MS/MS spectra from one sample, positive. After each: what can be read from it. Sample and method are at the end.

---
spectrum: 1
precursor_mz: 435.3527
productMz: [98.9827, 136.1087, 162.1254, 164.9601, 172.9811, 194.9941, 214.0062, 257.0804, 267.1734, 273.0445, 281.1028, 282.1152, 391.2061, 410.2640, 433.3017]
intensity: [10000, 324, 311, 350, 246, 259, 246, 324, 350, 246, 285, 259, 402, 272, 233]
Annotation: Best ion formula, uncertain: C24H48N2NaO3+. A better scan would help confirm this. Elutes at 452 s.

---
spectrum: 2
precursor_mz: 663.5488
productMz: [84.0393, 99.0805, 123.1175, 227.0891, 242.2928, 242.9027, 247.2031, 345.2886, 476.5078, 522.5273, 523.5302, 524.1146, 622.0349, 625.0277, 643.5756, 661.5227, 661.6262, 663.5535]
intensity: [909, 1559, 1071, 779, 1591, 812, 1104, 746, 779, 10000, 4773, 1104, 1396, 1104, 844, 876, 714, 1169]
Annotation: Neutral losses: C2H8NO4P to 522.5273. Fragments with one fitting formula: 123.1175 C9H15+, 99.0805 C6H11O+. Elutes at 411 s.

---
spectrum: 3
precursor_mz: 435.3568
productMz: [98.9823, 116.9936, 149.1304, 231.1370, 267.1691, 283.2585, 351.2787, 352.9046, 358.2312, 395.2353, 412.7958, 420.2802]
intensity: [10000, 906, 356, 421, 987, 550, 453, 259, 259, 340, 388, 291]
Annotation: Best ion formula, uncertain: C24H52O4P+. A better scan would help confirm this. Much of the strong signal is not assigned to this ion. Elutes at 446 s.

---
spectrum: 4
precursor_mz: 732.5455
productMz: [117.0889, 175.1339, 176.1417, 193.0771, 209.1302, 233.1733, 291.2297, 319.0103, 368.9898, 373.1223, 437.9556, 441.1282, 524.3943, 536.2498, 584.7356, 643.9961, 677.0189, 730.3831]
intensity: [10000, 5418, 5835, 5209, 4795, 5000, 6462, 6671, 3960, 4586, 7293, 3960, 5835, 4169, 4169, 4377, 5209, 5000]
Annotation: Best ion formula, uncertain: C36H78NO13+. A better scan would help confirm this. Much of the strong signal is not assigned to this ion. Elutes at 332 s.

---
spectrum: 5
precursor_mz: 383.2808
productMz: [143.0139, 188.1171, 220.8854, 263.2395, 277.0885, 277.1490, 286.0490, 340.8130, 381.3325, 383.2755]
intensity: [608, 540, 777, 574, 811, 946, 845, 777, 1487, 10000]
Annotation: Best ion formula, uncertain: C22H39O5+. A better scan would help confirm this. Elutes at 447 s.

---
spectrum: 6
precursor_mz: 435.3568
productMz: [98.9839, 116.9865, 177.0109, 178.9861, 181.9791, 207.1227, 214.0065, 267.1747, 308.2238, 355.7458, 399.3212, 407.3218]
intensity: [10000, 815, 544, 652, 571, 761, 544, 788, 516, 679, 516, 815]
assignment: ["H4O4P+", null, null, null, null, null, null, null, null, null, null, null]
Annotation: [M+H]+ of C24H51O4P; a weak lead is Tris(2-ethylhexyl)phosphate, CCCCC(CC)COP(=O)(OCC(CC)CCCC)OCC(CC)CCCC or something close to it. Class: Organic phosphoric acids and derivatives. A better scan would help confirm this. Estimated probability 0.58. Elutes at 448 s.
Candidates for C24H51O4P [M+H]+, with the chance of each: Tris(2-ethylhexyl)phosphate, CCCCC(CC)COP(=O)(OCC(CC)CCCC)OCC(CC)CCCC: 0.35; other: 0.65

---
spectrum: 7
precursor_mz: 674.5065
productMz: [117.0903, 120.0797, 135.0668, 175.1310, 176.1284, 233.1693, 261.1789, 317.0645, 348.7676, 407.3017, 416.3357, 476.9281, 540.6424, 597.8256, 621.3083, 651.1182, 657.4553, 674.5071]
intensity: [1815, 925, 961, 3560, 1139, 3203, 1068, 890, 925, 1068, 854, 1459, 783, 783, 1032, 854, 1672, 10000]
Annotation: The ion is C33H72NO12+. A better scan would help confirm this. Elutes at 317 s.

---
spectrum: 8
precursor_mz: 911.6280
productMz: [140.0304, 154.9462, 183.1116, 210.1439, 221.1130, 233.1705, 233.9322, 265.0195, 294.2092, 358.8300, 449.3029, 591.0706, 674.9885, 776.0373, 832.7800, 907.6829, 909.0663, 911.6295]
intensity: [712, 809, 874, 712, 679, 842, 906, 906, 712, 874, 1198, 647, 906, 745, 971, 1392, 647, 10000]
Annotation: The ion is C45H92NaO16+. Another ion of the same compound would help confirm this. Elutes at 380 s.

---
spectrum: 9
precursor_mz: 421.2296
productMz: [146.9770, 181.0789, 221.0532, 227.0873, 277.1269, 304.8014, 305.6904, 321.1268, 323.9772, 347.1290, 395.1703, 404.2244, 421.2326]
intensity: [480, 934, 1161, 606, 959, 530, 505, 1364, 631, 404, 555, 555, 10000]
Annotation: Best ion formula, uncertain: C18H39NaO7P+. A better scan would help confirm this. Elutes at 365 s.

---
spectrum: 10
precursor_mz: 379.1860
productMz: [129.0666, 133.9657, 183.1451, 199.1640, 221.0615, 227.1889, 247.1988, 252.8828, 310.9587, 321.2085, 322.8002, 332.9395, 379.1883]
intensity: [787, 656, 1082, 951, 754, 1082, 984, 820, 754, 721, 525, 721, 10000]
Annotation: Best ion formula, uncertain: C22H28NaO4+. A better scan would help confirm this. Elutes at 344 s.

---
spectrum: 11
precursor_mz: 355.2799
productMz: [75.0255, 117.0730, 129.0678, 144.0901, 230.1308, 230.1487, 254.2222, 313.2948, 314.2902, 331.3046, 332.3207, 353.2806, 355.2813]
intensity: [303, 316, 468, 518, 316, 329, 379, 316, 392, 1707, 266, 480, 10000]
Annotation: Best ion formula, uncertain: C19H40NaO4+. Another ion of the same compound would help confirm this. Elutes at 407 s.

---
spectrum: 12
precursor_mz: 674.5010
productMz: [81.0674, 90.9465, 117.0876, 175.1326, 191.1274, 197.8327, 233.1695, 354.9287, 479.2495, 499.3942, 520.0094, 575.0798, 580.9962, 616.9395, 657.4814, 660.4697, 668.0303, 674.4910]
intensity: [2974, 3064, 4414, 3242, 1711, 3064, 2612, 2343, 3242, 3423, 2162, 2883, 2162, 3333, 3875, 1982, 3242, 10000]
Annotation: Best ion formula, uncertain: C33H72NO12+. A better scan would help confirm this. Much of the strong signal is not assigned to this ion. Elutes at 316 s.

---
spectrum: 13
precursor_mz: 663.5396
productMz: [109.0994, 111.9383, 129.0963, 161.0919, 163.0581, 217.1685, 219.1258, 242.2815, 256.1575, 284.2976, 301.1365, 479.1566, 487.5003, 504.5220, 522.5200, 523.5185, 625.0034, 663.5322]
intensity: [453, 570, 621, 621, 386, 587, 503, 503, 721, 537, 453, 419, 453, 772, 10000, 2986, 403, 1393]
assignment: [null, null, null, "C6H13N2O3+", null, "C14H21N2+", null, null, null, null, null, null, null, null, "C34H68NO2+", "C33H67N2O2+", null, null]
Annotation: Probably PE-Cer 34:0;O2, C36H75N2O6P, as [M+H]+. A better scan would help confirm this. Estimated probability 0.88. Elutes at 417 s.

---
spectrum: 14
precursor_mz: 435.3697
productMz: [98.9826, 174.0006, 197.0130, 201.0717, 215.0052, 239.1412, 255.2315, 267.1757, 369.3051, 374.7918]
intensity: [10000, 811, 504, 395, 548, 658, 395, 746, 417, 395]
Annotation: Best ion formula, uncertain: C24H51O6+. A better scan would help confirm this. Much of the strong signal is not assigned to this ion. Elutes at 444 s.

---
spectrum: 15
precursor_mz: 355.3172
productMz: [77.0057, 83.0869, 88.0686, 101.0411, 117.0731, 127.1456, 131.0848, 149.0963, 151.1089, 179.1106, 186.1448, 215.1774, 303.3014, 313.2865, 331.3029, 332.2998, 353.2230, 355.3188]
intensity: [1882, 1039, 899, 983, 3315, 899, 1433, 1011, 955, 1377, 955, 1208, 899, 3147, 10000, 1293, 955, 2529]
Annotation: Fragments with one fitting formula: 149.0963 C10H13O+, 131.0848 C10H11+. Elutes at 453 s.

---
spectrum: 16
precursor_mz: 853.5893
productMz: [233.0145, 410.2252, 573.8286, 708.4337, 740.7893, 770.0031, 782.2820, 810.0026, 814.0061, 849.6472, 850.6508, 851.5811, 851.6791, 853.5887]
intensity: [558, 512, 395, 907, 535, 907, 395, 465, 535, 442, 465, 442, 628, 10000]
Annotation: Best ion formula, uncertain: C42H86NaO15+. Another ion of the same compound would help confirm this. Elutes at 364 s.

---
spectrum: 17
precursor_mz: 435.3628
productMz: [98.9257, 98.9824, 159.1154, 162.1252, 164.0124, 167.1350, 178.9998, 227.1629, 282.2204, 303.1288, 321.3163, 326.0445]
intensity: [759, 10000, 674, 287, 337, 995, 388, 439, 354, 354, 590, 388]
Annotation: The ion is C24H52O4P+. A better scan would help confirm this. Much of the strong signal is not assigned to this ion. Elutes at 460 s.

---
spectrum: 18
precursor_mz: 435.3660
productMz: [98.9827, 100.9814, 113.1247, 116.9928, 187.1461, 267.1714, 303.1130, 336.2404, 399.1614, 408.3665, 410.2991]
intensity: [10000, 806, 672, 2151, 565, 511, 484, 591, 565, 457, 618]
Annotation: Best ion formula, uncertain: C24H51O6+. A better scan would help confirm this. Much of the strong signal is not assigned to this ion. Elutes at 450 s.

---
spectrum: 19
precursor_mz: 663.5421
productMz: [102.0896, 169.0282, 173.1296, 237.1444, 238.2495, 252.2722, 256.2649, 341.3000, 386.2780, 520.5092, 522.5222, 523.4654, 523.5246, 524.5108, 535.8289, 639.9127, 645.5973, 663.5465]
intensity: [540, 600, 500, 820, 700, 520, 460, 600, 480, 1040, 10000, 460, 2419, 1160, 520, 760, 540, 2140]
assignment: [null, null, null, null, null, null, null, null, null, "C34H66NO2+", "C34H68NO2+", null, null, null, null, null, null, "precursor"]
Annotation: Probably PE-Cer 34:0;O2, C36H75N2O6P, as [M+H]+. Estimated probability 0.74. Elutes at 418 s.

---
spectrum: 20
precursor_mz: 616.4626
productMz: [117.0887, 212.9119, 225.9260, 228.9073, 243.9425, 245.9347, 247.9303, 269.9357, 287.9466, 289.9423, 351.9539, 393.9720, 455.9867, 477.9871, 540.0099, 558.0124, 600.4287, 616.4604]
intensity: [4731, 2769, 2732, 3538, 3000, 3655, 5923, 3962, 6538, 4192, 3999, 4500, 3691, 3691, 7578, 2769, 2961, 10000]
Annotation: Best ion formula, uncertain: C30H66NO11+. A better scan would help confirm this. Much of the strong signal is not assigned to this ion. Elutes at 300 s.

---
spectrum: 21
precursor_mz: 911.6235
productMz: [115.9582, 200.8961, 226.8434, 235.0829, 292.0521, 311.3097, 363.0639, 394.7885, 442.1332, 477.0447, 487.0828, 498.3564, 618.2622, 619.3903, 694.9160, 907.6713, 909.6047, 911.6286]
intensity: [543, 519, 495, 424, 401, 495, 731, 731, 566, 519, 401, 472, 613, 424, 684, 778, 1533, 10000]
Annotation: Best ion formula, uncertain: C45H92NaO16+. Another ion of the same compound would help confirm this. Elutes at 381 s.

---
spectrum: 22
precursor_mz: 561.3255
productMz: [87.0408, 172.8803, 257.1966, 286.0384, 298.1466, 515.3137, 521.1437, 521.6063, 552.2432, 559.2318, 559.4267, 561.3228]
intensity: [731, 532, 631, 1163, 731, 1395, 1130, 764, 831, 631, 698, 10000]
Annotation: The ion is C26H50NaO11+. A better scan would help confirm this. Elutes at 338 s.

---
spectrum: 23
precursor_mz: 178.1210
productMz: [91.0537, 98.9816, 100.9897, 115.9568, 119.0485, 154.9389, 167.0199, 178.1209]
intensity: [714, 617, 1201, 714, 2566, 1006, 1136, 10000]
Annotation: Best ion formula, uncertain: C9H17NNaO+. A better scan would help confirm this. Elutes at 186 s.

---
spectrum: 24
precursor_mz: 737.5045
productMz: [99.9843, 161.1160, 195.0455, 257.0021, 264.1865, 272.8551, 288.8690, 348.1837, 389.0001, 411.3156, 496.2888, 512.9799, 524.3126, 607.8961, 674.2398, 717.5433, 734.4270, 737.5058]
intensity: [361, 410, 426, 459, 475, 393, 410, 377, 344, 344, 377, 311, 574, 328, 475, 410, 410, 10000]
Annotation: Best ion formula, uncertain: C36H74NaO13+. Another ion of the same compound would help confirm this. Elutes at 331 s.

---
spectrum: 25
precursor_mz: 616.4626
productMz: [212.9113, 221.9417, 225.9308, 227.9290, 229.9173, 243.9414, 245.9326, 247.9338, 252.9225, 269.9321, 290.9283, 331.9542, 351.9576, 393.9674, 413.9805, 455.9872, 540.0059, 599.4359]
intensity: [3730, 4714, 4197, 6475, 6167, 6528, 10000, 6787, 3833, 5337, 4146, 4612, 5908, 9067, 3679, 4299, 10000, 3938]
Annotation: Best ion formula, uncertain: C30H66NO11+. A better scan would help confirm this. Much of the strong signal is not assigned to this ion. Elutes at 299 s.

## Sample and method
Acquired on: maXis
Study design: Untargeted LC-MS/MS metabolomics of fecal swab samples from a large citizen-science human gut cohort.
Run type: blank
Study: AmericanGut3K dataset
Repository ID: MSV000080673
